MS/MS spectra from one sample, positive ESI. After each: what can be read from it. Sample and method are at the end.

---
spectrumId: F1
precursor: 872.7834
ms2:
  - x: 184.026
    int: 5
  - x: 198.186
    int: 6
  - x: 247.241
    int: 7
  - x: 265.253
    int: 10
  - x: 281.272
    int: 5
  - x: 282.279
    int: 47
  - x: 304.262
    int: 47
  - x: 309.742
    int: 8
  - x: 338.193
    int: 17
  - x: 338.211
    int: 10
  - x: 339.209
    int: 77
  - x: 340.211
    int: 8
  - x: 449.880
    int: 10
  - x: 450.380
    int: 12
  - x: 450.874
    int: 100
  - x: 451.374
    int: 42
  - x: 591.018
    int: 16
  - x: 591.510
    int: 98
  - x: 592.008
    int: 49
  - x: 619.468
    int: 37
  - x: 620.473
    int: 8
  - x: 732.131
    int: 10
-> Tentative composition C56H103O6+. What was isolated is the M+1 isotope of that ion. Observed at 8.8 min.

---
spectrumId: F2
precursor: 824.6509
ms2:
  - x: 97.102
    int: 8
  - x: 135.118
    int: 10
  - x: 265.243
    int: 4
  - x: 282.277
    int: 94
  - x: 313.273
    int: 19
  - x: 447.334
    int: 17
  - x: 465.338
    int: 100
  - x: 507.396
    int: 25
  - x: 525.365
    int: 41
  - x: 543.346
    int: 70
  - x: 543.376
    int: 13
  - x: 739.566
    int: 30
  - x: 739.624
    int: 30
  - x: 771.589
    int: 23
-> Low-mass fragments fit 135.118 C10H15+, 97.102 C7H13+. Observed at 8.8 min.

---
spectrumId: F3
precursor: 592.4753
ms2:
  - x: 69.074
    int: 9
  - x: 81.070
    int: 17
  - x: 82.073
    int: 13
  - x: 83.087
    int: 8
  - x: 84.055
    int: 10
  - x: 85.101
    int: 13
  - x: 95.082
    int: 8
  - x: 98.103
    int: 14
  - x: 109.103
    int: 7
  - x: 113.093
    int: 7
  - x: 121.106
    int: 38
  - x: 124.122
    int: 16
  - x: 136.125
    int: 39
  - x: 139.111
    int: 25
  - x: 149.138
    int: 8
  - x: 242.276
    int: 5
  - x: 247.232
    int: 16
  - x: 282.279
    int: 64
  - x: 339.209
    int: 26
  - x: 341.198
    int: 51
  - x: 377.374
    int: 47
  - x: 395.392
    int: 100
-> Tentative composition C32H66NO8+. This scan alone may not settle the call. Observed at 8.8 min.

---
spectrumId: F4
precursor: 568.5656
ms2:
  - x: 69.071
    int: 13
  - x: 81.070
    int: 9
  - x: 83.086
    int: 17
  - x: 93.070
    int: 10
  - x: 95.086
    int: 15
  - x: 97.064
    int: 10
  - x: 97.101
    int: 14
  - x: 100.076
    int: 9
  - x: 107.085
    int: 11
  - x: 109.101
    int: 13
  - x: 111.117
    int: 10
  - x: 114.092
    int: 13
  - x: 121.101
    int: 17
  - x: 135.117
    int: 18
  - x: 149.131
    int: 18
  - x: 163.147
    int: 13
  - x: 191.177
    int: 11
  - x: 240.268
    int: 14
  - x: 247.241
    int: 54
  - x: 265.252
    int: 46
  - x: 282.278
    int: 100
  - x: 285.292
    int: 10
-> Candidate ion formulas, none certain: C36H74NO3+ (score 0.75, explains 83%). If right, neutral C36H73NO3, [M+H]+. Under C36H74NO3+: peaks explained: 282.278 C18H36NO+, 265.252 C18H33O+, 247.241 C18H31+, 240.268 C16H34N+, 135.117 C10H15+, 121.101 C9H13+, 114.092 C6H12NO+, 111.117 C8H15+, 109.101 C8H13+, 107.085 C8H11+, 100.076 C5H10NO+, 97.101 C7H13+, 97.064 C6H9O+, 95.086 C7H11+, 93.070 C7H9+, 83.086 C6H11+, 81.070 C6H9+, 69.071 C5H9+. Observed at 8.8 min.

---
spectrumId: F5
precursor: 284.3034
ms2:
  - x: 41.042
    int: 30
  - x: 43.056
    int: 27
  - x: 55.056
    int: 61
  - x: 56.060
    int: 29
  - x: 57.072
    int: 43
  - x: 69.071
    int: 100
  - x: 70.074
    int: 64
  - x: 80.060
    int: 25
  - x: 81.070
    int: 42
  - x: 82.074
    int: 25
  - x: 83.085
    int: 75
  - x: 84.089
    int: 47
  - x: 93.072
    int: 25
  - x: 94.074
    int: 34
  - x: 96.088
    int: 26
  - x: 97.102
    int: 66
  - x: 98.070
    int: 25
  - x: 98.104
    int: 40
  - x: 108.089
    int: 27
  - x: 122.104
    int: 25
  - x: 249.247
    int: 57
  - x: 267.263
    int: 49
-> Low-mass fragments fit 83.085 C6H11+, 81.070 C6H9+, 69.071 C5H9+. Observed at 8.8 min.

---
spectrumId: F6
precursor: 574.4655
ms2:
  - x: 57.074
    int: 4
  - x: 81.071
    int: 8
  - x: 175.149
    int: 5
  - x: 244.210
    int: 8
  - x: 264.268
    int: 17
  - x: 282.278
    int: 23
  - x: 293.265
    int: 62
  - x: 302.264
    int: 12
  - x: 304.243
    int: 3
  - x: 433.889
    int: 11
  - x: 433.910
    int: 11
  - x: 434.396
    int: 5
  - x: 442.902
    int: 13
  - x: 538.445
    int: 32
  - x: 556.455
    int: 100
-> Losses from the precursor: H2O to 556.455, 2 H2O to 538.445. Observed at 8.8 min.

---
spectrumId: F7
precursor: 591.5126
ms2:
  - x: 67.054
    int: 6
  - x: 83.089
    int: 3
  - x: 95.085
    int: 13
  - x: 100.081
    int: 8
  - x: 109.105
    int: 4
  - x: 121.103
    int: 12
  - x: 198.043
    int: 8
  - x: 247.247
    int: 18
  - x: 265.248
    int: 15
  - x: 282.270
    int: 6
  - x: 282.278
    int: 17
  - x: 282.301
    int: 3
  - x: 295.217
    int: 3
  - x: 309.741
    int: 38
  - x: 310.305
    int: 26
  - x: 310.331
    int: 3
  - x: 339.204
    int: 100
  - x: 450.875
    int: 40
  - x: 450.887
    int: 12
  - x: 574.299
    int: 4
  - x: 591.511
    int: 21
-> Low-mass fragments fit 95.085 C7H11+, 67.054 C5H7+. Observed at 8.8 min.

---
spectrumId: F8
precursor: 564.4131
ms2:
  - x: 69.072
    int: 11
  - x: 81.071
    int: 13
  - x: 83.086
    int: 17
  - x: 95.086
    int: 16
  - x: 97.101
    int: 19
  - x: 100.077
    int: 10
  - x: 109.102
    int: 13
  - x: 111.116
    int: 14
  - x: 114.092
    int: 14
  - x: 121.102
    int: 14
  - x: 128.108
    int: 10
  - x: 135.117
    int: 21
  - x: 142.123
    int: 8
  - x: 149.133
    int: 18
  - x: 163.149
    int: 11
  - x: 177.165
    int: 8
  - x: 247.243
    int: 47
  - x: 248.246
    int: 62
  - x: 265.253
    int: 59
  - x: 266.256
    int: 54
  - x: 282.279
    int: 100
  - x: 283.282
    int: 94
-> Low-mass fragments fit 163.149 C12H19+, 149.133 C11H17+, 135.117 C10H15+, 128.108 C7H14NO+, 121.102 C9H13+, 111.116 C8H15+, 109.102 C8H13+, 100.077 C5H10NO+, 97.101 C7H13+, 95.086 C7H11+, 83.086 C6H11+, 81.071 C6H9+. Observed at 8.8 min.

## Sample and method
MS platform: TripleTOF 5600
Run type: pooled QC
Method: positive mode, TripleTOF 5600
Project: Nitrogen deposition soil samples
